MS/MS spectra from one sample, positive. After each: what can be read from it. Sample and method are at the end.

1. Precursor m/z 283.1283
picco 56.050: 10 <C3H6N+>, picco 58.065: 2, picco 70.065: 3, picco 72.081: 2, picco 74.060: 100 <C3H8NO+>,
picco 84.044: 4 <C4H6NO+>, picco 84.081: 9 <C5H10N+>, picco 86.096: 9 <C5H12N+>, picco 101.071: 3, picco 110.071: 10,
picco 113.071: 2, picco 120.081: 9 <C8H10N+>, picco 129.102: 3, picco 130.086: 3, picco 136.075: 29 <C8H10NO+>,
picco 156.076: 2, picco 165.054: 26 <C9H9O3+>, picco 182.081: 50 <C9H12NO3+>, picco 224.118: 2, picco 237.124: 13,
picco 265.119: 3, picco 283.126: 14 <C13H19N2O5+ precursor>
Assignment: Likely Thr-Tyr, CC(O)C(N)C(=O)NC(Cc1ccc(O)cc1)C(=O)O or a close isomer (C13H18N2O5, [M+H]+). (p = 0.76). RT 0.5 min.
Possible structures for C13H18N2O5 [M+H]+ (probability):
  Thr-Tyr, CC(O)C(N)C(=O)NC(Cc1ccc(O)cc1)C(=O)O, p=76%
  other, p=24%

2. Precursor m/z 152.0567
picco 55.055: 1, picco 56.050: 1 <C3H6N+ (loss of C2N4O)>, picco 56.965: 1, picco 58.066: 1, picco 70.065: 1,
picco 70.911: 1, picco 70.942: 1, picco 79.055: 1, picco 88.952: 1, picco 92.901: 1,
picco 110.035: 16 <C4H4N3O+ (loss of CH2N2)>, picco 111.968: 4, picco 124.075: 2, picco 128.045: 6, picco 128.986: 1,
picco 130.826: 1, picco 134.060: 8, picco 135.030: 5 <C5H3N4O+ (loss of NH3)>, picco 136.014: 1, picco 152.057: 100 <C5H6N5O+ precursor>
Assignment: Composition C5H6N5O+; not identified further. Likely class: Imidazopyrimidines. A better scan would help confirm this. (p = 0.98). RT 0.5 min.

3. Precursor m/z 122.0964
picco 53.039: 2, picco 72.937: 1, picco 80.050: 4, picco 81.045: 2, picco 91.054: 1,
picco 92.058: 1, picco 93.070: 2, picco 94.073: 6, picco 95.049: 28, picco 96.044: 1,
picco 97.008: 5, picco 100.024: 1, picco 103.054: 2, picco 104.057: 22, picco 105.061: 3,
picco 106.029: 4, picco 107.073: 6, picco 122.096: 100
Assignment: C8H12N+; most likely C8H11N as [M+H]+. No structure assigned. RT 0.5 min.

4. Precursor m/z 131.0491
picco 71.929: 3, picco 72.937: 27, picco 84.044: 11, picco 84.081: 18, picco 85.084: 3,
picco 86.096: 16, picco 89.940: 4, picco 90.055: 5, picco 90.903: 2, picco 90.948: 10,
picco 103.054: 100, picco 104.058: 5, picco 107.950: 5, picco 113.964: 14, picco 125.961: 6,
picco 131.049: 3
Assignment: Precursor loses CO to 103.054. By mass alone: 103.054 C8H7+, 84.081 C5H10N+. Commonly read as 84.081 (lysine or pipecolate immonium), though other structures fit. Formula: undetermined. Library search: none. RT 0.5 min.

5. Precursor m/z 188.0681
picco 56.050: 7 <C3H6N+>, picco 58.066: 5 <C3H8N+>, picco 60.045: 5 <C2H6NO+>, picco 70.029: 4 <C3H4NO+>, picco 70.065: 100 <C4H8N+>,
picco 72.081: 51, picco 74.061: 17 <C3H8NO+>, picco 84.045: 19 <C4H6NO+>, picco 84.081: 18 <C5H10N+>, picco 86.096: 44,
picco 87.056: 7, picco 88.022: 10, picco 88.040: 5 <C3H6NO2+>, picco 101.071: 19, picco 102.055: 9 <C4H8NO2+ (loss of C5H3Na)>,
picco 114.092: 5, picco 116.071: 7 <C5H10NO2+ (loss of C4HNa)>, picco 126.092: 5, picco 128.071: 5 <C6H10NO2+ (loss of C3HNa)>, picco 141.066: 10,
picco 142.087: 5, picco 142.123: 33, picco 146.974: 6, picco 152.107: 4, picco 159.113: 9,
picco 164.985: 6, picco 170.060: 6, picco 188.070: 9 <C9H11NNaO2+ precursor>
Assignment: Best ion formula, uncertain: C9H11NNaO2+. Possibly formed in the source. (p = 0.74). RT 0.5 min.

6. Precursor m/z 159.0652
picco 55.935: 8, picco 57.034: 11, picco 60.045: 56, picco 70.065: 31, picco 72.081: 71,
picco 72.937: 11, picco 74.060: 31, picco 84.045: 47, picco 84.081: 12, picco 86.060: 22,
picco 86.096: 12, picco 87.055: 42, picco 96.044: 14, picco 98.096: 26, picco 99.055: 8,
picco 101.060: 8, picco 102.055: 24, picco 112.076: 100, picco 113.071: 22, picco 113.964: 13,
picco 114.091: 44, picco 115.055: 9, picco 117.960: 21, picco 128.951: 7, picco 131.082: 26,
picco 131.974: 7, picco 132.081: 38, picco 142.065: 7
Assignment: By mass alone: 113.071 C5H9N2O+, 102.055 C4H8NO2+, 101.060 C5H9O2+, 99.055 C4H7N2O+, 96.044 C5H6NO+, 87.055 C3H7N2O+, 86.060 C4H8NO+, 84.045 C4H6NO+, 57.034 C3H5O+. Commonly read as 84.045 (glutamate or glutamine fragment), though other structures fit. Formula: undetermined. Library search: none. RT 0.5 min.

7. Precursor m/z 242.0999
picco 70.065: 3 <C4H8N+>, picco 83.060: 19, picco 84.045: 5 <C4H6NO+>, picco 84.081: 8 <C5H10N+>, picco 86.097: 24 <C5H12N+>,
picco 112.037: 9 <C3H7NNaO2+>, picco 128.032: 8 <C3H7NNaO3+>, picco 129.066: 2, picco 129.102: 13, picco 132.102: 2 <C6H14NO2+>,
picco 144.085: 2, picco 153.052: 10 <C6H10NaO3+ (loss of C3H7NO2)>, picco 196.144: 12, picco 197.128: 6, picco 200.087: 2,
picco 215.139: 2, picco 224.089: 10 <C9H15NNaO4+ (loss of H2O)>, picco 225.160: 2, picco 242.100: 100 <C9H17NNaO5+ precursor>
Assignment: [M+Na]+ of C9H17NO5, probably pantothenic acid, CC(C)(CO)C(O)C(=O)NCCC(=O)O. (p = 0.75). RT 0.5 min.
Possible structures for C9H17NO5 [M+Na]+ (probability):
  pantothenic acid, CC(C)(CO)C(O)C(=O)NCCC(=O)O, p=75%
  other, p=25%

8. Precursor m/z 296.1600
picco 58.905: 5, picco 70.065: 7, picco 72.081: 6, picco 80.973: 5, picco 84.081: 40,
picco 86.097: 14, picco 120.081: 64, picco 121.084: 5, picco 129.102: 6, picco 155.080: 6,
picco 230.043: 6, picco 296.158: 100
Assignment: Formula candidates: C14H22N3O4+, score 0.84. Top candidate: [M+H]+ of C14H21N3O4. If C14H22N3O4+: peaks explained: 155.080 C7H11N2O2+, 129.102 C6H13N2O+, 120.081 C8H10N+, 86.097 C5H12N+, 84.081 C5H10N+, 72.081 C4H10N+, 70.065 C4H8N+. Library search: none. RT 0.6 min.

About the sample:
Sample origin: Rattus norvegicus
MS platform: Q Exactive
Preparation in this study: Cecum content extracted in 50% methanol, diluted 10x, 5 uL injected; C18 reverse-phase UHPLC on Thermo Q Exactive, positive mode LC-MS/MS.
Setting: site NY
Method: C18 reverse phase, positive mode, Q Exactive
Material: cecum
Extract: 50% MeOH
Study: CMI - SEED - Cecum Metabolomics
MassIVE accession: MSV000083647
